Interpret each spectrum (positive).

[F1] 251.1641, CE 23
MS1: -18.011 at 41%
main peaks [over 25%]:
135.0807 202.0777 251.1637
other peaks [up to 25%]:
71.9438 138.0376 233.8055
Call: Tentative composition C15H23O3+. Retention time: 1413 s.

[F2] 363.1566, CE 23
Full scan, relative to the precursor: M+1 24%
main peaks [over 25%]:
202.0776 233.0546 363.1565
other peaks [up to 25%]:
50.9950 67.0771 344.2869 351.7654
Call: Tentative composition C21H24NaO4+. This ion alone may not settle the call. Much of the strong signal is not assigned to this ion. Retention time: 1415 s.

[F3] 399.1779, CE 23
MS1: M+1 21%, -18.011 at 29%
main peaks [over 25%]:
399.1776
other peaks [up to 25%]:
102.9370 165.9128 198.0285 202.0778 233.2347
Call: Ranked ion formulas (unconfirmed): C16H32O9P+ 0.10. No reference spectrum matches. Retention time: 1414 s.

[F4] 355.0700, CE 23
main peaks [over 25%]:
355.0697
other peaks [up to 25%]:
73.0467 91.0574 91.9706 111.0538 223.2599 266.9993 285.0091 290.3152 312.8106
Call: Likely siloxane background ion. Estimated probability 0.95. Retention time: 1412 s.

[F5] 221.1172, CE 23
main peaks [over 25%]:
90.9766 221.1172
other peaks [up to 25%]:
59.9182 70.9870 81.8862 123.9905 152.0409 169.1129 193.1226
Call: Tentative composition C13H17O3+. Possibly formed in the source. The spectrum may be mixed. Retention time: 1412 s.

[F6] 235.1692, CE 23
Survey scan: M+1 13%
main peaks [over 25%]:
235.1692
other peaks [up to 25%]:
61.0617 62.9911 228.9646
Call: Tentative composition C15H23O2+. Retention time: 1418 s.

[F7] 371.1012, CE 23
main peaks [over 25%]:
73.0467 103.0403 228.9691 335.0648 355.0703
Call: Likely siloxane background ion. A better scan would help confirm this. Estimated probability 0.93. Retention time: 1416 s.

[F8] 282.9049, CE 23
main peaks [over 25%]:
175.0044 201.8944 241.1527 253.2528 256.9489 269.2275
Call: Likely inorganic or metal-containing ion. A better scan would help confirm this. Estimated probability 0.78. Retention time: 1413 s.

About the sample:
Organism: Homo sapiens
Mass spectrometer: Thermo Orbitrap Exploris 240
Study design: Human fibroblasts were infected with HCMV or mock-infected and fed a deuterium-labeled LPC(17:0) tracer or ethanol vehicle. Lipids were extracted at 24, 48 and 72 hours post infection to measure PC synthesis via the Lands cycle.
Material: cultured fibroblast cells
Treatment: mock infection
Time: 48 hours post infection
Strain: HFF-hTERT fibroblasts
Data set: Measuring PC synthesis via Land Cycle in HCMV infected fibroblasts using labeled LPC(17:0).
